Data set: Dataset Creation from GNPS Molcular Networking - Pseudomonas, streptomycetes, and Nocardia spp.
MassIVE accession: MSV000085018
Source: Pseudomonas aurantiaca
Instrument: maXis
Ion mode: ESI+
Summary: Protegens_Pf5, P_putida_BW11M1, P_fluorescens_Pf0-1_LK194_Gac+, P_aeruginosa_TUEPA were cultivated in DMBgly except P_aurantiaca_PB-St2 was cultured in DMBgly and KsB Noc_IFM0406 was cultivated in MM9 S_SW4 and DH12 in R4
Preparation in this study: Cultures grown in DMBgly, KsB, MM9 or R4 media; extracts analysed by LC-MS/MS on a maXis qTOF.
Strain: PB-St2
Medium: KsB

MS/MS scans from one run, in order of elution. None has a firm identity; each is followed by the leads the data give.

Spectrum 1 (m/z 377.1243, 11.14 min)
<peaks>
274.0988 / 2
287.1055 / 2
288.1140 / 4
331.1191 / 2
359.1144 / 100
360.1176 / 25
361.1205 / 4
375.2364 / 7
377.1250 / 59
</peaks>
Mass differences fit H2O to 359.1144. Formula candidates: C20H17N4O4+, score 0.63. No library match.

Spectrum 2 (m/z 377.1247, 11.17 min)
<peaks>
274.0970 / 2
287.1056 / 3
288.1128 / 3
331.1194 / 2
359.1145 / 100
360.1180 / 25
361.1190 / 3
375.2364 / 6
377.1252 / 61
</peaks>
Mass differences fit H2O to 359.1145. Formula candidates: C20H17N4O4+, score 0.33. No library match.

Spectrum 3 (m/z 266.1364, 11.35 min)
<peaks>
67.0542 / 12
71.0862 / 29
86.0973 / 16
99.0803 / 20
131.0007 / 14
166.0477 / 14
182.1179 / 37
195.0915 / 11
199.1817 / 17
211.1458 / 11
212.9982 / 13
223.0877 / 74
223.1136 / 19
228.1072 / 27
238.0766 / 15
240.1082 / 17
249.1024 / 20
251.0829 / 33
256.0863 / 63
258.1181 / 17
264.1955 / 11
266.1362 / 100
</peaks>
Composition C12H21NNaO4+; not identified further. This ion alone may not settle the call. Some main peaks are unassigned, so the spectrum may be mixed.

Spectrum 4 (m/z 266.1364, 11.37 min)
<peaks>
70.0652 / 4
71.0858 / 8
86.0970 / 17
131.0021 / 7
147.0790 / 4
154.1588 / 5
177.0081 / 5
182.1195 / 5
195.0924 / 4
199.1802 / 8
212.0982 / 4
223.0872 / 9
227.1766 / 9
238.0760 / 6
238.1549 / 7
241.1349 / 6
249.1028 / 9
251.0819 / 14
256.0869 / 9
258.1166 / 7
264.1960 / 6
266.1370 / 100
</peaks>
Composition C12H21NNaO4+; not identified further. This ion alone may not settle the call.

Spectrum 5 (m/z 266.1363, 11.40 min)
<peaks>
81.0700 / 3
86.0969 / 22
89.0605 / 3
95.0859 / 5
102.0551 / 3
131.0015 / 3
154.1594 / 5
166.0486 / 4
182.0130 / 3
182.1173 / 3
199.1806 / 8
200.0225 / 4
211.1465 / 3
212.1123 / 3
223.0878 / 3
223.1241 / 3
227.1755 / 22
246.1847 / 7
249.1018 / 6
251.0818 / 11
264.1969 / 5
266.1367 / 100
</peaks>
Composition C12H21NNaO4+; not identified further. This ion alone may not settle the call.

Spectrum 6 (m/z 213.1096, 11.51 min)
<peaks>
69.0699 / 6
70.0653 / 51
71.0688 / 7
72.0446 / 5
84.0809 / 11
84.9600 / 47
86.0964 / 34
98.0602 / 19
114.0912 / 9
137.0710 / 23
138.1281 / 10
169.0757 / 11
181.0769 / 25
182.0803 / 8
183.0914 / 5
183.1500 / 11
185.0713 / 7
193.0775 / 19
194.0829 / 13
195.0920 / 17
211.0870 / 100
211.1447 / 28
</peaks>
By mass alone: 137.0710 C7H9N2O+, 84.0809 C5H10N+, 70.0653 C4H8N+, 69.0699 C5H9+. Commonly read as 70.0653 (proline immonium), though other structures fit. Formula: undetermined. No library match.

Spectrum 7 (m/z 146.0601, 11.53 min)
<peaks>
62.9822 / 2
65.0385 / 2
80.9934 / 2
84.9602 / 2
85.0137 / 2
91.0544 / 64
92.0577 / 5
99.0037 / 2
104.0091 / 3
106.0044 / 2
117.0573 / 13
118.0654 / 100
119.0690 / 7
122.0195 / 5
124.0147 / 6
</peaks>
Composition C9H8NO+; not identified further. A better scan would help confirm this. Estimated probability 0.98.
Peaks: 91.0544 C7H7+ loss of C2HNO; 117.0573 C8H7N+•; 118.0654 C8H8N+ loss of CO

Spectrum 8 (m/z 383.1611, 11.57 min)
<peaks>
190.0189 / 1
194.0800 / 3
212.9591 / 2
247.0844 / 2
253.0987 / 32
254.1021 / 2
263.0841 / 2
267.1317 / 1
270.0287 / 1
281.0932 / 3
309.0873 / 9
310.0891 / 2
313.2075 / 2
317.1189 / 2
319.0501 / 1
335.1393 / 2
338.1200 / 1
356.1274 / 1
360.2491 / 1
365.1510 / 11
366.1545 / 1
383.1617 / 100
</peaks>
C16H28N2NaO5S+; most likely C16H28N2O5S as [M+Na]+. No structure assigned. A better scan would help confirm this. Estimated probability 0.75.
Candidates for C16H28N2O5S [M+Na]+, with the chance of each: CC(C)=CC(=O)SCCNC(=O)CCNC(=O)C(O)C(C)(C)CO: 0.15; something else: 0.85
Peaks: 194.0800 C8H13NNaO3+; 212.9591 C4H2N2NaO5S+; 253.0987 C10H18N2NaO2S+; 263.0841 C11H16N2NaO2S+; 281.0932 C11H18N2NaO3S+; 365.1510 C16H26N2NaO4S+ loss of H2O; 383.1617 C16H28N2NaO5S+ precursor

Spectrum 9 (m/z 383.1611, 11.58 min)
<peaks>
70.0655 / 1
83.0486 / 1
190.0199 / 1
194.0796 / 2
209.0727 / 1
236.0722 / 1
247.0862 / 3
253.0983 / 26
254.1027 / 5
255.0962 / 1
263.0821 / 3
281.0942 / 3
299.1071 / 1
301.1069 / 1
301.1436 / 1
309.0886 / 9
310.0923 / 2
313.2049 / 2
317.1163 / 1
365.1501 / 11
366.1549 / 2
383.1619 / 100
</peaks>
C16H28N2NaO5S+; most likely C16H28N2O5S as [M+Na]+. No structure assigned. A better scan would help confirm this. Estimated probability 0.79.
Candidates for C16H28N2O5S [M+Na]+, with the chance of each: CC(C)=CC(=O)SCCNC(=O)CCNC(=O)C(O)C(C)(C)CO: 0.15; something else: 0.85
Peaks: 83.0486 C5H7O+; 194.0796 C8H13NNaO3+; 209.0727 C8H14N2NaOS+; 236.0722 C10H15NNaO2S+; 253.0983 C10H18N2NaO2S+; 263.0821 C11H16N2NaO2S+; 281.0942 C11H18N2NaO3S+; 299.1071 C13H19N2O4S+ loss of C3H9NaO; 309.0886 C12H18N2NaO4S+ loss of C4H10O; 365.1501 C16H26N2NaO4S+ loss of H2O; 383.1619 C16H28N2NaO5S+ precursor

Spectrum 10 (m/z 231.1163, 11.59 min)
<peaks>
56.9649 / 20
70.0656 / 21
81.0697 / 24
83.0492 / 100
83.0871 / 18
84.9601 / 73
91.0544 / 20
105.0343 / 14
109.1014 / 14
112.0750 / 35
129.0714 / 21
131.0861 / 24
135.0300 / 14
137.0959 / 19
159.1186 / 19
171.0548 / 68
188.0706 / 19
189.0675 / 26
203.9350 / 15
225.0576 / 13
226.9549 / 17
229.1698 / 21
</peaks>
By mass alone: 131.0861 C10H11+, 109.1014 C8H13+, 91.0544 C7H7+, 83.0492 C5H7O+, 81.0697 C6H9+, 70.0656 C4H8N+. Commonly read as 91.0544 (benzyl or tropylium), 70.0656 (proline immonium), though other structures fit. Formula: undetermined. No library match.

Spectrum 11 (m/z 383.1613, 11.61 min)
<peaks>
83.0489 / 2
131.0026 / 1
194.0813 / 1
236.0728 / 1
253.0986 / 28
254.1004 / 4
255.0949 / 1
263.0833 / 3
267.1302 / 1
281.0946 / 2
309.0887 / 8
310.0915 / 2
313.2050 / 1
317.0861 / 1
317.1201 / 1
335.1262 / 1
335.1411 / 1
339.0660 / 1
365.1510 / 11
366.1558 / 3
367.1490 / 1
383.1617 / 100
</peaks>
C16H28N2NaO5S+; most likely C16H28N2O5S as [M+Na]+. No structure assigned. A better scan would help confirm this. Estimated probability 0.88.
Candidates for C16H28N2O5S [M+Na]+, with the chance of each: CC(C)=CC(=O)SCCNC(=O)CCNC(=O)C(O)C(C)(C)CO: 0.17; something else: 0.83
Peaks: 83.0489 C5H7O+; 194.0813 C10H12NO3+; 253.0986 C10H18N2NaO2S+; 263.0833 C11H16N2NaO2S+; 281.0946 C11H18N2NaO3S+; 309.0887 C12H18N2NaO4S+ loss of C4H10O; 335.1411 C15H24N2NaO3S+ loss of CH4O2; 365.1510 C16H26N2NaO4S+ loss of H2O; 383.1617 C16H28N2NaO5S+ precursor

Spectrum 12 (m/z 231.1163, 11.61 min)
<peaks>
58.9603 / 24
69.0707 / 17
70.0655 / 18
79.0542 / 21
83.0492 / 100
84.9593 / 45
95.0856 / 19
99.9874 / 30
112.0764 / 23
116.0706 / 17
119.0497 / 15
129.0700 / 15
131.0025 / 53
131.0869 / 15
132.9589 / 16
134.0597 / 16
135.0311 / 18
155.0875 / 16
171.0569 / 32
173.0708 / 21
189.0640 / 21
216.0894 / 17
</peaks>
By mass alone: 129.0700 C10H9+, 116.0706 C5H10NO2+, 112.0764 C6H10NO+, 95.0856 C7H11+, 83.0492 C5H7O+, 79.0542 C6H7+, 70.0655 C4H8N+. Commonly read as 70.0655 (proline immonium), though other structures fit. Formula: undetermined. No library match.

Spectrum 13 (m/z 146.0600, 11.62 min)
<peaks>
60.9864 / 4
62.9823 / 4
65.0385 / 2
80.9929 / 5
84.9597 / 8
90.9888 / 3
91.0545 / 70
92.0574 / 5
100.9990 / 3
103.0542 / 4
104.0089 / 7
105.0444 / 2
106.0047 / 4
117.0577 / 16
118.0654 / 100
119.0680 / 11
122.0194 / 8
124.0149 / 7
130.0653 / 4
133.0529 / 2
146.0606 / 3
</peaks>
Composition C9H8NO+; not identified further. A better scan would help confirm this. Estimated probability 0.98.
Peaks: 91.0545 C7H7+ loss of C2HNO; 117.0577 C8H7N+•; 118.0654 C8H8N+ loss of CO; 146.0606 C9H8NO+ precursor

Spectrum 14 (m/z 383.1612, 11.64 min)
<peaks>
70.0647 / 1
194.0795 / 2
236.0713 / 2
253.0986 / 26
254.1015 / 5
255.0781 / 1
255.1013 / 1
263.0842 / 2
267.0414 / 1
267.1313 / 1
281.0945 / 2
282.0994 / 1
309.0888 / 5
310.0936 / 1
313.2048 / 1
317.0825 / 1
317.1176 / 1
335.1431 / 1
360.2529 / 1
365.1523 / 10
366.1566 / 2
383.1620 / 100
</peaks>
C16H28N2NaO5S+; most likely C16H28N2O5S as [M+Na]+. No structure assigned. A better scan would help confirm this. Estimated probability 0.84.
Candidates for C16H28N2O5S [M+Na]+, with the chance of each: CC(C)=CC(=O)SCCNC(=O)CCNC(=O)C(O)C(C)(C)CO: 0.17; something else: 0.83
Peaks: 194.0795 C8H13NNaO3+; 236.0713 C10H15NNaO2S+; 253.0986 C10H18N2NaO2S+; 281.0945 C11H18N2NaO3S+; 309.0888 C12H18N2NaO4S+ loss of C4H10O; 317.1176 C13H21N2O5S+ loss of C3H7Na; 365.1523 C16H26N2NaO4S+ loss of H2O; 383.1620 C16H28N2NaO5S+ precursor

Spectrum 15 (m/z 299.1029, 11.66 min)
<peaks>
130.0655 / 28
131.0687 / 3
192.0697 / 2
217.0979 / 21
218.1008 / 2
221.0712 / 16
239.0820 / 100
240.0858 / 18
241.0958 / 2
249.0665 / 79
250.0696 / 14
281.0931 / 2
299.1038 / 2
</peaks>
Ion formula probably C16H15N2O4+. Estimated probability 0.65.
Peaks: 130.0655 C9H8N+; 217.0979 C12H13N2O2+ loss of C4H2O2; 221.0712 C14H9N2O+ loss of C2H6O3; 239.0820 C14H11N2O2+ loss of C2H4O2; 249.0665 C15H9N2O2+ loss of CH6O2; 299.1038 C16H15N2O4+ precursor

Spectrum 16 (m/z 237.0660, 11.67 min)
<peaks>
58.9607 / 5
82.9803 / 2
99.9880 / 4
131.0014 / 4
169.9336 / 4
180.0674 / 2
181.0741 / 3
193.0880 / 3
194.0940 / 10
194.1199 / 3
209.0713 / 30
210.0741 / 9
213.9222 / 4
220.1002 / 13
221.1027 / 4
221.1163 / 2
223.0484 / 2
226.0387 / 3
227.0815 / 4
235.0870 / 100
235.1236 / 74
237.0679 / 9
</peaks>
Ion formula probably C14H9N2O2+. This ion alone may not settle the call. Some main peaks are unassigned, so the spectrum may be mixed.

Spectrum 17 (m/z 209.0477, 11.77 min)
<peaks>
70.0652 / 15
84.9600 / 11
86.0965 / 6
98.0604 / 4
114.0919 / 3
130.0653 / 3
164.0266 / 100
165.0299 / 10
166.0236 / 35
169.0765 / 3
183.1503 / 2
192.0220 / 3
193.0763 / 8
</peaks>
C10H10ClN2O+; most likely C10H9ClN2O as [M+H]+. No structure assigned. Class: Indoles and derivatives. Estimated probability 0.81.
Peaks: 70.0652 C4H8N+; 164.0266 C9H7ClN+ loss of CH3NO

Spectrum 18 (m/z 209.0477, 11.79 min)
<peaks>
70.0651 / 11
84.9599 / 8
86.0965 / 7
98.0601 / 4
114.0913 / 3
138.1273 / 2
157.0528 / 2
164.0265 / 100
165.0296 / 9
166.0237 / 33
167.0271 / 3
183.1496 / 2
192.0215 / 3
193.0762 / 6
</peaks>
C10H10ClN2O+; most likely C10H9ClN2O as [M+H]+. No structure assigned. Class: Indoles and derivatives. Estimated probability 0.81.
Peaks: 70.0651 C4H8N+; 164.0265 C9H7ClN+ loss of CH3NO

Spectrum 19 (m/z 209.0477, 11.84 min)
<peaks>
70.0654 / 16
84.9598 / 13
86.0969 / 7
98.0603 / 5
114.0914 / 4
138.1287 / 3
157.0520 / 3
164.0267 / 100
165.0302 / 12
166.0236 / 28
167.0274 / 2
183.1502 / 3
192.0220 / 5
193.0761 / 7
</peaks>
C10H10ClN2O+; most likely C10H9ClN2O as [M+H]+. No structure assigned. Class: Indoles and derivatives. Estimated probability 0.81.
Peaks: 70.0654 C4H8N+; 98.0603 C5H8NO+; 164.0267 C9H7ClN+ loss of CH3NO; 192.0220 C10H7ClNO+ loss of NH3

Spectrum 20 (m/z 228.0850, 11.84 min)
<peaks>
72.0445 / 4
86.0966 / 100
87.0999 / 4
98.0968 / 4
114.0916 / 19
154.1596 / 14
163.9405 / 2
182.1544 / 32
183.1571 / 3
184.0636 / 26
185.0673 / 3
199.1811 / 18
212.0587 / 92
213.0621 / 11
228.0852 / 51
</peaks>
By mass alone: 114.0916 C6H12NO+, 86.0966 C5H12N+. Commonly read as 86.0966 (leucine or isoleucine immonium), though other structures fit. Formula: undetermined. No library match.

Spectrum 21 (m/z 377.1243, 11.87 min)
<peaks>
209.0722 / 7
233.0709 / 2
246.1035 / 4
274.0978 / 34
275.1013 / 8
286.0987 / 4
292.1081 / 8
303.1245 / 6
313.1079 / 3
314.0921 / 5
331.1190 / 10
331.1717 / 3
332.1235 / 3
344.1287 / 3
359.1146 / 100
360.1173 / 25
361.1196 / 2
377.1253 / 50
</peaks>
Mass differences fit H2O to 359.1146, CH2O2 to 331.1190. Formula candidates: C20H17N4O4+, score 0.77. Under C20H17N4O4+: fragment formulas: 359.1146 C20H15N4O3+, 331.1190 C19H15N4O2+, 314.0921 C19H12N3O2+, 303.1245 C18H15N4O+, 292.1081 C17H14N3O2+, 274.0978 C17H12N3O+, 209.0722 C13H9N2O+. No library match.

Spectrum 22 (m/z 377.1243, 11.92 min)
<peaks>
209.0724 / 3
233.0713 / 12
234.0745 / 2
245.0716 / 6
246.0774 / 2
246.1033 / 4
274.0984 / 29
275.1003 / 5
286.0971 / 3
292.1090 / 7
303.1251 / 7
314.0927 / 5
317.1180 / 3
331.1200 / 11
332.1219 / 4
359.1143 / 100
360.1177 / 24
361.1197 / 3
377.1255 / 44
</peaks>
Mass differences fit H2O to 359.1143, CH2O2 to 331.1200. Formula candidates: C20H17N4O4+, score 0.66. If right, neutral C20H16N4O4, [M+H]+. Under C20H17N4O4+: main product ions: 359.1143 C20H15N4O3+, 331.1200 C19H15N4O2+, 314.0927 C19H12N3O2+, 303.1251 C18H15N4O+, 292.1090 C17H14N3O2+, 274.0984 C17H12N3O+, 245.0716 C16H9N2O+, 233.0713 C15H9N2O+. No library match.
